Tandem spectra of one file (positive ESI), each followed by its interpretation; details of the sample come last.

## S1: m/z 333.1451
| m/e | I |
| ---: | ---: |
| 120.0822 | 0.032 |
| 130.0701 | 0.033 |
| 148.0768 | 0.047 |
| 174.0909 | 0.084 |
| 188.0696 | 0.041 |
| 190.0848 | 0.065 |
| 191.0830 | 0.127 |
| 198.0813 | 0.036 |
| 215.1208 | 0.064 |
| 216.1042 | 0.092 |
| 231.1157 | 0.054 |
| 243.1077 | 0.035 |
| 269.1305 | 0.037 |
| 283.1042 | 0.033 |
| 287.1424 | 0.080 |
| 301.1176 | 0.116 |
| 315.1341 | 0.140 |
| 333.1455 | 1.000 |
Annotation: Composition C17H21N2O5+; not identified further. A better scan would help confirm this. Observed at 4.2 min.

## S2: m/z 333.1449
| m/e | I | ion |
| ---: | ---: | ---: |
| 134.0594 | 0.050 | C8H8NO+ |
| 136.0748 | 0.045 |  |
| 148.0771 | 0.044 |  |
| 174.0912 | 0.090 | C11H12NO+ |
| 191.0817 | 0.132 | C10H11N2O2+ |
| 198.0796 | 0.049 | C12H10N2O+• |
| 212.0925 | 0.051 | C10H14NO4+ |
| 216.1021 | 0.099 | C13H14NO2+ |
| 241.0915 | 0.042 |  |
| 243.1111 | 0.047 | C11H17NO5+• |
| 255.1100 | 0.062 | C12H17NO5+• |
| 269.1299 | 0.047 | C16H17N2O2+ loss of CH2O2 + H2O |
| 283.1089 | 0.298 | C16H15N2O3+ loss of CH6O2 |
| 287.1416 | 0.057 |  |
| 301.1184 | 0.169 | C16H17N2O4+ loss of CH4O |
| 302.1245 | 0.066 |  |
| 315.1362 | 0.166 |  |
| 333.1458 | 1.000 | precursor |
Annotation: Tentative composition C17H21N2O5+. Observed at 4.2 min.

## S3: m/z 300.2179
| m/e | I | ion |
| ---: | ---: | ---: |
| 85.0283 | 0.414 | C4H5O2+ |
| 111.1171 | 0.051 | C8H15+ |
| 133.0721 | 0.055 |  |
| 139.1125 | 0.070 | C9H15O+ |
| 167.1093 | 0.042 |  |
| 169.0942 | 0.040 |  |
| 171.1229 | 0.035 |  |
| 172.1073 | 0.037 |  |
| 211.0871 | 0.050 |  |
| 211.1272 | 0.042 |  |
| 222.0994 | 0.041 |  |
| 223.8201 | 0.040 |  |
| 241.1455 | 0.192 |  |
| 246.1300 | 0.040 |  |
| 257.1282 | 0.039 |  |
| 266.2700 | 0.046 |  |
| 271.1484 | 0.050 |  |
| 300.2174 | 1.000 | precursor |
Annotation: Tentative composition C16H30NO4+. Observed at 4.2 min.

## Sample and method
Species: Homo sapiens
Instrument: maXis 4G
Preparation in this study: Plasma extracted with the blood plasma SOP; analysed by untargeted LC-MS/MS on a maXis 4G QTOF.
Clinical group: healthy
Material: blood plasma
Project: Nobel twin study blood plasma
Accession: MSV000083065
